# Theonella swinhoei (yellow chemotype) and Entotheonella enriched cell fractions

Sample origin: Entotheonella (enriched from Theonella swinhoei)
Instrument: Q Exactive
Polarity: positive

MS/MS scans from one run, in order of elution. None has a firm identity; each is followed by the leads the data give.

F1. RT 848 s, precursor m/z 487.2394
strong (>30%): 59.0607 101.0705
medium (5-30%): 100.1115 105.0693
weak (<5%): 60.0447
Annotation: Ranked ion formulas (unconfirmed): C26H35N2O7+ (79% of fragment height). If C26H35N2O7+: main product ions: 105.0693 C8H9+, 101.0705 C4H9N2O+, 100.1115 C6H14N+, 60.0447 C2H6NO+, 59.0607 C2H7N2+. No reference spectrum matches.

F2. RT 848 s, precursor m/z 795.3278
strong (>30%): 409.1579 [C22H26NaO6+]
medium (5-30%): 96.0868 105.0691 [C8H9+] 410.1616 783.9825
weak (<5%): 59.0261
Annotation: Likely formula C22H26O6 ([2M+Na]+, ion C44H52NaO12+). This ion alone may not settle the call. Confidence 0.84.

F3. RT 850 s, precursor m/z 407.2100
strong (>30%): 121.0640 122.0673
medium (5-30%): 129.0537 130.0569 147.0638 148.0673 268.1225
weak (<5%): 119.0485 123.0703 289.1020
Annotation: By mass alone: 129.0537 C6H9O3+, 121.0640 C8H9O+. Ranked ion formulas (unconfirmed): C16H31N4O8+ (78% of fragment height). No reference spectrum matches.

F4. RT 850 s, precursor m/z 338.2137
strong (>30%): 59.0494 [C3H7O+] 87.0439 [C4H7O2+] 101.0592 [C5H9O2+]
weak (<5%): 102.0624 137.1585
Annotation: Best ion formula, uncertain: C15H32NO7+. Confidence 0.63.
Possible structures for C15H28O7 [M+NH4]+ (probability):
2-[2-[2-(2-acetyloxypropoxy)propoxy]propoxy]ethyl acetate, CC(=O)OCCOCC(C)OCC(C)OCC(C)OC(C)=O: 0.15
none of these: 0.85

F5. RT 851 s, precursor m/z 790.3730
strong (>30%): 105.0694 [C8H9+] 121.0640 [C8H9O+]
medium (5-30%): 69.0336 [C4H5O+] 106.0726 129.0538 [C6H9O3+] 147.0632
Annotation: Likely formula C22H26O6 ([2M+NH4]+, ion C44H56NO12+). This ion alone may not settle the call. Confidence 0.86.

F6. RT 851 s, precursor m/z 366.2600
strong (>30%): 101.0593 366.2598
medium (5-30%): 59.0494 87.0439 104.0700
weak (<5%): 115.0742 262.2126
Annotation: Ranked ion formulas (unconfirmed): C21H36NO4+ (79% of fragment height). Top candidate: [M+H]+ of C21H35NO4. If C21H36NO4+: fragments: 115.0742 C6H11O2+, 104.0700 C4H10NO2+, 101.0593 C5H9O2+, 87.0439 C4H7O2+, 59.0494 C3H7O+. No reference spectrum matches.

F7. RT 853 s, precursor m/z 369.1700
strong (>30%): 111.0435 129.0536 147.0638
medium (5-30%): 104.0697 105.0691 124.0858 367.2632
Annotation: By mass alone: 129.0536 C6H9O3+, 124.0858 C6H10N3+, 111.0435 C6H7O2+, 105.0691 C8H9+, 104.0697 C4H10NO2+. Formula: undetermined. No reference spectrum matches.

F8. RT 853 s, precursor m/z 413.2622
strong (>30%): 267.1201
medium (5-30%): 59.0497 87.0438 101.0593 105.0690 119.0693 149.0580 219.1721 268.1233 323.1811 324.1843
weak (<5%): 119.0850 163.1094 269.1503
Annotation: By mass alone: 119.0693 C5H11O3+, 105.0690 C8H9+, 101.0593 C5H9O2+, 87.0438 C4H7O2+. Formula: undetermined. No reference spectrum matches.

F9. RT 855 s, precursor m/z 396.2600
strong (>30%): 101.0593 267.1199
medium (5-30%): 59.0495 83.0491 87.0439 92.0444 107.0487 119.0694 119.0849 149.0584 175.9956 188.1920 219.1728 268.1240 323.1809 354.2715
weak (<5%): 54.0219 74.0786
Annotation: By mass alone: 119.0849 C9H11+, 119.0694 C5H11O3+, 107.0487 C7H7O+, 101.0593 C5H9O2+, 87.0439 C4H7O2+, 83.0491 C5H7O+, 59.0495 C3H7O+. Formula: undetermined. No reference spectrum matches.

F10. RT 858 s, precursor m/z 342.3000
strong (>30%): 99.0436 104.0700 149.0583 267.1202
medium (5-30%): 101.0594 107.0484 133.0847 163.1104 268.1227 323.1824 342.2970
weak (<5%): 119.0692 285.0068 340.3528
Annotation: By mass alone: 107.0484 C7H7O+, 104.0700 C4H10NO2+, 101.0594 C5H9O2+, 99.0436 C5H7O2+. Formula: undetermined. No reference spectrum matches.

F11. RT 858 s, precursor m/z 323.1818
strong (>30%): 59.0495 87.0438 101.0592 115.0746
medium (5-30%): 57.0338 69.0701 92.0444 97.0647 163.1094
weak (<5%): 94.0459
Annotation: By mass alone: 115.0746 C6H11O2+, 101.0592 C5H9O2+, 97.0647 C6H9O+, 87.0438 C4H7O2+, 69.0701 C5H9+, 59.0495 C3H7O+, 57.0338 C3H5O+. Ranked ion formulas (unconfirmed): C18H27O5+ (85% of fragment height). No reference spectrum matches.

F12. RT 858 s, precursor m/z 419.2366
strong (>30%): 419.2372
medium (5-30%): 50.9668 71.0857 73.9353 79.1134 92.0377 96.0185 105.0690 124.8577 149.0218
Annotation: The ion is C22H36NaO6+. This ion alone may not settle the call.

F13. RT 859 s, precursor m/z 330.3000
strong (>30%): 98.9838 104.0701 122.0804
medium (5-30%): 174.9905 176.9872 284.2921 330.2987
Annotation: By mass alone: 122.0804 C4H12NO3+, 104.0701 C4H10NO2+. Formula: undetermined. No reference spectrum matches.

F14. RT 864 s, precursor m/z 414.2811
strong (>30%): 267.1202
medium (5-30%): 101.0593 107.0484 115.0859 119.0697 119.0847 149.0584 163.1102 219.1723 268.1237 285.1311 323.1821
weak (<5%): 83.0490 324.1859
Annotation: The ion is C22H40NO6+. Much of the strong signal is not assigned to this ion.

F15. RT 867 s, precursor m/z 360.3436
strong (>30%): 298.3073 [C19H40NO+ (C2H6O2 lost)] 360.3454 [C21H46NO3+ precursor]
medium (5-30%): 88.0755 [C4H10NO+] 102.0911 [C5H12NO+] 104.0703 [C4H10NO2+] 107.9662 299.3105 324.3055
weak (<5%): 57.0703 [C4H9+] 86.0600 [C4H8NO+] 92.0374
Annotation: Likely formula C21H45NO3 ([M+H]+, ion C21H46NO3+). Confidence 0.82.
Possible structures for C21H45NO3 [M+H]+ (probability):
CCCCCCCCCCCCCCCN(CCO)CCOCCO (in silico): 0.21
none of these: 0.79

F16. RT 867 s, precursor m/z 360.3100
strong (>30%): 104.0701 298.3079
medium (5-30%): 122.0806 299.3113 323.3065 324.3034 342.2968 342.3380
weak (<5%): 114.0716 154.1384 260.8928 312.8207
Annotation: By mass alone: 122.0806 C4H12NO3+, 104.0701 C4H10NO2+. Formula: undetermined. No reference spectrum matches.

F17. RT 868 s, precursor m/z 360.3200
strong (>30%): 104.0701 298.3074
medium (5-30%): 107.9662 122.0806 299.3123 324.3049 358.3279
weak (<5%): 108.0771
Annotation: By mass alone: 122.0806 C4H12NO3+, 104.0701 C4H10NO2+. Formula: undetermined. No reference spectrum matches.

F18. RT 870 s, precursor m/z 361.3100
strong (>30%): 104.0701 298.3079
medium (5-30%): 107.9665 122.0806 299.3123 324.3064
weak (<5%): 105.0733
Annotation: By mass alone: 122.0806 C4H12NO3+, 104.0701 C4H10NO2+. Formula: undetermined. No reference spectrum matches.

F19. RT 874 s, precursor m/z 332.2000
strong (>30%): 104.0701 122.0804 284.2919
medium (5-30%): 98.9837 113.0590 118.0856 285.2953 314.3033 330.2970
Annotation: By mass alone: 122.0804 C4H12NO3+, 118.0856 C5H12NO2+, 113.0590 C6H9O2+, 104.0701 C4H10NO2+. Formula: undetermined. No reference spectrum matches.

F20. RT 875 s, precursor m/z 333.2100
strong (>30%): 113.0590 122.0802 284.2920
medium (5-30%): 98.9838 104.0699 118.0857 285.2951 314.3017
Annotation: By mass alone: 122.0802 C4H12NO3+, 118.0857 C5H12NO2+, 113.0590 C6H9O2+, 104.0699 C4H10NO2+. Formula: undetermined. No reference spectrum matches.

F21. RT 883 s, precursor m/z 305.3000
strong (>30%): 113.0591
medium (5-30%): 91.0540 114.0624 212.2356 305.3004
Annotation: Best ion formula, uncertain: C21H38N+. What was isolated is the M+1 isotope of that ion.

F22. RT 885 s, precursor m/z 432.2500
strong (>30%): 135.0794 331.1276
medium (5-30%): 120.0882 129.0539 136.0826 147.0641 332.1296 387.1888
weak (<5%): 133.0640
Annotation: By mass alone: 135.0794 C9H11O+, 129.0539 C6H9O3+. Formula: undetermined. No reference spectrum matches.

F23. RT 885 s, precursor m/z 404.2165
strong (>30%): 175.0138 [C6H8O4P+] 331.1273 [C15H24O6P+ (C4H11N lost)]
medium (5-30%): 83.0489 [C5H7O+] 158.0798 [C7H12NO3+] 231.0760 [C10H16O4P+ (C9H19NO2 lost)] 275.0665 [C11H16O6P+ (C8H19N lost)] 332.1307
weak (<5%): 101.0592 [C5H9O2+] 119.0485 [C8H7O+]
Annotation: Best ion formula, uncertain: C19H35NO6P+. Confidence 0.64.

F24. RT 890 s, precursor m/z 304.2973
strong (>30%): 91.0540 [C7H7+] 113.0591 212.2355 [C14H30N+ (C7H8 lost)] 304.2971 [C21H38N+ precursor]
medium (5-30%): 58.0655 [C3H8N+] 92.0574 114.0620 213.2385
weak (<5%): 69.0336 155.1050 169.1209
Annotation: The ion is C21H38N+. Class: Benzene and substituted derivatives. Confidence 1.00.

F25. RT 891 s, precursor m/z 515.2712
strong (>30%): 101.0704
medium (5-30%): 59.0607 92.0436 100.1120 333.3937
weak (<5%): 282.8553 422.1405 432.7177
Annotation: By mass alone: 101.0704 C4H9N2O+, 100.1120 C6H14N+, 59.0607 C2H7N2+. Ranked ion formulas (unconfirmed): C28H39N2O7+ (57% of fragment height). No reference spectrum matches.
